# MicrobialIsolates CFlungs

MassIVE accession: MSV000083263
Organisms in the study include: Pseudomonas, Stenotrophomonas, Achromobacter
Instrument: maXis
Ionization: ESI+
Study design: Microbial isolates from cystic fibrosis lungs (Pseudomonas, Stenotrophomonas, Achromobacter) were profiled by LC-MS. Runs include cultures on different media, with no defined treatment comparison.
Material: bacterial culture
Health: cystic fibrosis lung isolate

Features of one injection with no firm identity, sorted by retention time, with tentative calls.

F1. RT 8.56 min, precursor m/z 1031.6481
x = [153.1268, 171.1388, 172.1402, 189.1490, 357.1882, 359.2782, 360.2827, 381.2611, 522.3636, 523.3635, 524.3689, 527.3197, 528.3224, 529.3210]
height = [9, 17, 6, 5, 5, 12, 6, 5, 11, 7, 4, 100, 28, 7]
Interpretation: Tentative composition C52H96NaO18+. Some main peaks are unassigned, so the spectrum may be mixed.

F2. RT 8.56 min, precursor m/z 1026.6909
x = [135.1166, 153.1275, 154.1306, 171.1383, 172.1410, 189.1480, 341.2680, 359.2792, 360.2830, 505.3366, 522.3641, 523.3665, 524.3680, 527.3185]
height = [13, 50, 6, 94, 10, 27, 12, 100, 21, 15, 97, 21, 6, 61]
label = ["C10H15+", "C10H17O+", "", "C10H19O2+", "", "C10H21O3+", "C20H37O4+", "C20H39O5+", "", "C26H49O9+", "", "", "", ""]
Interpretation: [2M+NH4]+ of C26H48O9; a weak lead is Rha-C10-C10, CCCCCCCC(CC(=O)O)OC(=O)CC(CCCCCCC)OC1OC(C)C(O)C(O)C1O or something close to it. This ion alone may not settle the call.

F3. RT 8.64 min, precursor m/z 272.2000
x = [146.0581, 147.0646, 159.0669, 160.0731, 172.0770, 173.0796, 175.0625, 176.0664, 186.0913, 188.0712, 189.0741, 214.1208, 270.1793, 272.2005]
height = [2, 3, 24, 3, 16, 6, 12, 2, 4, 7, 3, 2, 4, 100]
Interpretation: [M+H]+ of C18H25NO; a weak lead is 2-Nonylquinolin-4(1h)-One, CCCCCCCCCc1cc(=O)c2ccccc2[nH]1 or something close to it.

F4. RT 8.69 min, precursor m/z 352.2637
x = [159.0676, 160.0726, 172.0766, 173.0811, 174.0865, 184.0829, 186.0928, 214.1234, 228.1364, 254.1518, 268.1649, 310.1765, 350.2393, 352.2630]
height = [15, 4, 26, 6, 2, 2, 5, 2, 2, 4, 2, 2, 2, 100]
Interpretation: Candidate ion formulas, none certain: C24H34NO+ (45% of fragment height). The first would be C24H33NO as [M+H]+. Under C24H34NO+: fragment formulas: 254.1518 C17H20NO+, 228.1364 C15H18NO+, 214.1234 C14H16NO+, 172.0766 C11H10NO+.

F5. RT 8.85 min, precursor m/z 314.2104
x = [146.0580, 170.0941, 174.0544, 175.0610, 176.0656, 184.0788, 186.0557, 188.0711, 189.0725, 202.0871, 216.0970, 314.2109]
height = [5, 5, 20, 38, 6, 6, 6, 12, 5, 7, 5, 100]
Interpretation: The ion is C20H28NO2+. A better scan would help confirm this.

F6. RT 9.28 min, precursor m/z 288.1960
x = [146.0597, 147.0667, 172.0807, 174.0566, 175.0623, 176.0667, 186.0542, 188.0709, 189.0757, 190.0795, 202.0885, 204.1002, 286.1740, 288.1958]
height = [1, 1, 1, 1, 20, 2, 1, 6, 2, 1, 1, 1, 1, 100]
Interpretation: Candidate ion formulas, none certain: C18H26NO2+ (46% of fragment height). The first would be C18H25NO2 as [M+H]+. Under C18H26NO2+: assigned ions: 204.1002 C12H14NO2+, 188.0709 C11H10NO2+, 146.0597 C9H8NO+.

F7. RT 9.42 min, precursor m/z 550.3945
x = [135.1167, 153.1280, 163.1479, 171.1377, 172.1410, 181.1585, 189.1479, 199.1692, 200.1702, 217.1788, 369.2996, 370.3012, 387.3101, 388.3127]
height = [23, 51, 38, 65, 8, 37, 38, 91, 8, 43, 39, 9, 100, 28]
label = ["C10H15+", "C10H17O+", "C12H19+", "C10H19O2+", "", "C12H21O+", "C10H21O3+", "C12H23O2+", "", "C12H25O3+", "C22H41O4+", "", "C22H43O5+", ""]
Interpretation: [M+NH4]+ of C28H52O9; a weak lead is CCCCCCCCCCCC(CC(=O)OC(CCCCC)CC(=O)O)OC1OC(C)C(O)C(O)C1O or something close to it. Likely class: Fatty Acyls.

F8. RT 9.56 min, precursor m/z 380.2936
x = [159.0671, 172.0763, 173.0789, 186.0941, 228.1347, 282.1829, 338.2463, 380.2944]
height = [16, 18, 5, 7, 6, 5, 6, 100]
label = ["C10H9NO+•", "C11H10NO+", "", "", "", "C19H24NO+ (loss of C7H14)", "C23H32NO+ (loss of C3H6)", "C26H38NO+ precursor"]
Interpretation: Tentative composition C26H38NO+.
Ranked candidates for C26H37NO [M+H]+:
  CCCCCC=CCC=CCCCCCCCc1cc(=O)c2ccccc2[nH]1 (in silico) 0.19
  not listed 0.81

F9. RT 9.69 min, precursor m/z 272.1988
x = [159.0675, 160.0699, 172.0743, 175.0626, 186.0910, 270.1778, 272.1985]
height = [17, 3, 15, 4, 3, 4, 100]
label = ["C10H9NO+•", "", "C11H10NO+", "", "C12H12NO+ (loss of C6H14)", "", "C18H26NO+ precursor"]
Interpretation: C18H26NO+; most likely C18H25NO as [M+H]+. No structure assigned.
Ranked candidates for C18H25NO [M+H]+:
  2-Nonylquinolin-4(1h)-One, CCCCCCCCCc1cc(=O)c2ccccc2[nH]1 0.10
  not listed 0.90

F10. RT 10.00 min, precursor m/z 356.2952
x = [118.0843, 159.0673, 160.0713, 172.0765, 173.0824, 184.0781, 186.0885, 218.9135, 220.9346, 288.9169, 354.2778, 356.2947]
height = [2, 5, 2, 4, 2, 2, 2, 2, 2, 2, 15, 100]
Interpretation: Tentative composition C24H38NO+.

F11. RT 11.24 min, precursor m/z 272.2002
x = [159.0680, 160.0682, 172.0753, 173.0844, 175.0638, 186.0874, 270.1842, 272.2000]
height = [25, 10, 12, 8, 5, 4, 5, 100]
label = ["C10H9NO+•", "", "C11H10NO+", "C11H11NO+•", "", "", "", "C18H26NO+ precursor"]
Interpretation: [M+H]+ of C18H25NO; probably 2-Nonylquinolin-4(1h)-One, CCCCCCCCCc1cc(=O)c2ccccc2[nH]1 or a near isomer. Likely class: Quinolines and derivatives.
Ranked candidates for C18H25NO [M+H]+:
  2-Nonylquinolin-4(1h)-One, CCCCCCCCCc1cc(=O)c2ccccc2[nH]1 0.32
  3-methyl-2-octyl-1H-quinolin-4-one, CCCCCCCCc1[nH]c2ccccc2c(=O)c1C 0.04
  not listed 0.64

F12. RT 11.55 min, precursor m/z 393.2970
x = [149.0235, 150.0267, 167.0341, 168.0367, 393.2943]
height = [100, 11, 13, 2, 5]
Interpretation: C22H42NaO4+; most likely C22H42O4 as [M+Na]+. No structure assigned.

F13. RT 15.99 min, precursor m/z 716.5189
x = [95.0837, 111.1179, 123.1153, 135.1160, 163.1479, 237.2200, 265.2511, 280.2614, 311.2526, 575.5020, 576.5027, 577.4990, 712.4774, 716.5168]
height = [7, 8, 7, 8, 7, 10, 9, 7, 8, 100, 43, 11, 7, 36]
label = ["", "C8H15+", "", "C10H15+", "C12H19+", "C16H29O+", "C18H33O+", "C18H34NO+", "", "C37H67O4+", "", "", "", "C39H75NO8P+ precursor"]
Interpretation: Probably PE 34:2, C39H74NO8P, as [M+H]+.
